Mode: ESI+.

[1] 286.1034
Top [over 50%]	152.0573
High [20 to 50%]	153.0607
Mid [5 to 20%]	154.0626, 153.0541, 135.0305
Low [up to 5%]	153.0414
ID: Neutral losses: C5H8O4 to 154.0626. Fragments with one fitting formula: 135.0305 C5H3N4O+. RT 236 s. CE 35.

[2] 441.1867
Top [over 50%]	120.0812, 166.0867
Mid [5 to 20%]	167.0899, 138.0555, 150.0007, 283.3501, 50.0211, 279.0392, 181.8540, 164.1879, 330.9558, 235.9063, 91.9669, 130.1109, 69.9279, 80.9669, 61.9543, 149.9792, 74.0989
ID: C20H29N2O9+; most likely C20H28N2O9 as [M+H]+. No structure assigned. A better scan would help confirm this. RT 272 s. CE 35.

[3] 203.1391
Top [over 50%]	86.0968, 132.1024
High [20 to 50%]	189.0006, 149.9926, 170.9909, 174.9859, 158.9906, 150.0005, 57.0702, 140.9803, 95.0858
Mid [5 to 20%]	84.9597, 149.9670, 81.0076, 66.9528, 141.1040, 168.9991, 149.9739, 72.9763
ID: Peaks explained: 132.1024 C6H14NO2+, 95.0858 C7H11+, 86.0968 C5H12N+, 57.0702 C4H9+. Ion formula probably C9H19N2O3+. Much of the strong signal is not assigned to this ion. RT 296 s. CE 35.

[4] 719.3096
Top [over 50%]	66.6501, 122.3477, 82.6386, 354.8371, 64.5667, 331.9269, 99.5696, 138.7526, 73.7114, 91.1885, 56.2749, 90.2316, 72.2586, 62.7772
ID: Ion formula probably C29H47N6O15+. A better scan would help confirm this. Much of the strong signal is not assigned to this ion. RT 317 s. CE 35.

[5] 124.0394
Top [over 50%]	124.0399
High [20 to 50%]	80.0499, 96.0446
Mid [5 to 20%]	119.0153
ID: [M+H]+ of C6H5NO2; a weak lead is nicotinic acid, O=C(O)c1cccnc1 or something close to it. Class: Pyridines and derivatives. RT 321 s. CE 35.
Ranked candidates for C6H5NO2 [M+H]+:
  nicotinic acid, O=C(O)c1cccnc1 0.38
  Isonicotinic acid, O=C(O)c1ccncc1 0.10
  not listed 0.52

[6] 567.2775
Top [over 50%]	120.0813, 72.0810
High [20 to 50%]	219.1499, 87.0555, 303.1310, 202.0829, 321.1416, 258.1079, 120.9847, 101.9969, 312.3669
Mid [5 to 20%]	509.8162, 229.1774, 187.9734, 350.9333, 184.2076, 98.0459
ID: Main product ions: 219.1499 C13H19N2O+, 120.0813 C8H10N+, 72.0810 C4H10N+. Ion formula probably C25H39N6O9+. RT 339 s. CE 35.

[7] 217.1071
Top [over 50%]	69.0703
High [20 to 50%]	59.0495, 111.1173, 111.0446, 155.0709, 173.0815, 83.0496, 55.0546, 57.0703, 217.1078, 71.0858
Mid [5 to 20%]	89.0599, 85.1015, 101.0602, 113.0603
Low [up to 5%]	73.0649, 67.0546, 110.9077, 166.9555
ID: C10H17O5+; most likely C10H16O5 as [M+H]+. No structure assigned. A better scan would help confirm this. RT 450 s. CE 35.
Ranked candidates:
  Lactone G (AA-DEG), O=C1CCCCC(=O)OCCOCCO1 as [M+H]+ 0.26
  bis(2-hydroxyethyl) hexanedioate, O=C(CCCCC(=O)OCCO)OCCO as [M+H-H2O]+ 0.08
  6-[2-(2-hydroxyethoxy)ethoxy]-6-oxohexanoic acid, O=C(O)CCCCC(=O)OCCOCCO as [M+H-H2O]+ 0.03
  not listed 0.63

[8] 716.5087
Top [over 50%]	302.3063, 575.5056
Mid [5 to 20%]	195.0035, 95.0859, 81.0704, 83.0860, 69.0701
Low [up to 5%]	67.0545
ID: Ranked ion formulas (unconfirmed): C42H70NO8+ (score 0.54, explains 94%). If right, neutral C42H69NO8, [M+H]+. Fragments with one fitting formula: 95.0859 C7H11+, 83.0860 C6H11+, 81.0704 C6H9+, 69.0701 C5H9+. RT 587 s. CE 35.

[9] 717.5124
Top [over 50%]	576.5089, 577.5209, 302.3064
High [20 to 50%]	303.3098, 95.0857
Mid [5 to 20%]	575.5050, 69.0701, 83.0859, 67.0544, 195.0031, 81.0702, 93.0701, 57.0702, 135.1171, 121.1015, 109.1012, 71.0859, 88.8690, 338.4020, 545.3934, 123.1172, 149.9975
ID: Fragments with one fitting formula: 135.1171 C10H15+, 95.0857 C7H11+, 93.0701 C7H9+, 83.0859 C6H11+, 81.0702 C6H9+, 69.0701 C5H9+, 67.0544 C5H7+, 57.0702 C4H9+. The spectrum may be mixed. RT 587 s. CE 35.

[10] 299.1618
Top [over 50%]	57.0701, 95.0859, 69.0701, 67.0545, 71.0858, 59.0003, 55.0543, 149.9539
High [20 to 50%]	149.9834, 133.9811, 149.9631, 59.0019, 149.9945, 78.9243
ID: Ion formula probably C17H24NaO3+. This ion alone may not settle the call. RT 603 s. CE 35.

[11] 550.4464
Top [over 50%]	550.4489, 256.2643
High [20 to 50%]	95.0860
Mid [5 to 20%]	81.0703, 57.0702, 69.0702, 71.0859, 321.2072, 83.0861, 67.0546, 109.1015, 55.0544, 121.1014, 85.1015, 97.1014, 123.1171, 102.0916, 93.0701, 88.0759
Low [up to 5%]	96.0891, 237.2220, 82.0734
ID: Ion formula probably C33H60NO5+. The spectrum may be mixed. RT 612 s. CE 35.

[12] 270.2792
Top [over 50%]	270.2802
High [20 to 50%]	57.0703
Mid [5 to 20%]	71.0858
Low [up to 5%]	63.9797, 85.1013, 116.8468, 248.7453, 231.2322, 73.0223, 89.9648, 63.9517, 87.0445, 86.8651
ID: The ion is C17H36NO+. A better scan would help confirm this. RT 622 s. CE 35.

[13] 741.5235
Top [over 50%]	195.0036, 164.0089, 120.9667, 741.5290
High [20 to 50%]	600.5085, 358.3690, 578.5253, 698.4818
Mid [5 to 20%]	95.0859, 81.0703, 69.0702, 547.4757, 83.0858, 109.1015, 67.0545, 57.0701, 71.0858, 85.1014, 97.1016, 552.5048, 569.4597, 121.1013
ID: Likely the lipid PE 34:1 (C39H76NO8P, [M+Na]+). What was isolated is the M+1 isotope of that ion. RT 628 s. CE 35.

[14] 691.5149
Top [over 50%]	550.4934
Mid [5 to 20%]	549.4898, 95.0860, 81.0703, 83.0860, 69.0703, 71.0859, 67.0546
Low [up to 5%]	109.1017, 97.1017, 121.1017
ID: Fragments with one fitting formula: 95.0860 C7H11+, 83.0860 C6H11+, 81.0703 C6H9+, 71.0859 C5H11+, 69.0703 C5H9+, 67.0546 C5H7+. RT 639 s. CE 35.

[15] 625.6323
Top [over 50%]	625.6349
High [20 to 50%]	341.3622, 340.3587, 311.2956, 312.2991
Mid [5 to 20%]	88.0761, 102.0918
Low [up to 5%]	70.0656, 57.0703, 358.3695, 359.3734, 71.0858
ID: The ion is C40H82NO3+. Class: Fatty Acyls. What was isolated is the M+1 isotope of that ion. RT 674 s. CE 35.

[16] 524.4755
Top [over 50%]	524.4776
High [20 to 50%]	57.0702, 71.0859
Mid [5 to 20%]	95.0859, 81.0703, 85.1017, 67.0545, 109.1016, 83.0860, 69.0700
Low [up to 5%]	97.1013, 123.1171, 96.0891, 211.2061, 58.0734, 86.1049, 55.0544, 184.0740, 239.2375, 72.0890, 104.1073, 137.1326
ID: Ion formula probably C33H63O4+. RT 687 s. CE 35.

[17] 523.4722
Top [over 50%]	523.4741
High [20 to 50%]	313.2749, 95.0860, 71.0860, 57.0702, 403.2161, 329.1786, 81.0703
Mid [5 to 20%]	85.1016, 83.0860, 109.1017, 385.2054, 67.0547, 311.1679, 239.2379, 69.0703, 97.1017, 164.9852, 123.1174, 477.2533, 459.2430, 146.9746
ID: C33H63O4+; most likely C33H64O5 as [M+H-H2O]+. No structure assigned. Class: Glycerolipids. RT 703 s. CE 35.

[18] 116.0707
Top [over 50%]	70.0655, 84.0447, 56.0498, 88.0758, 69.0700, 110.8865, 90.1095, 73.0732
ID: C5H10NO2+; most likely C5H9NO2 as [M+H]+. No structure assigned. RT 814 s. CE 35.

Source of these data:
Organism or sample type: Vibrio cholerae
Instrument: Thermo Fusion Orbitrap
Strain: N16961 background
Material: bacterial cells
Method: rp pos
Run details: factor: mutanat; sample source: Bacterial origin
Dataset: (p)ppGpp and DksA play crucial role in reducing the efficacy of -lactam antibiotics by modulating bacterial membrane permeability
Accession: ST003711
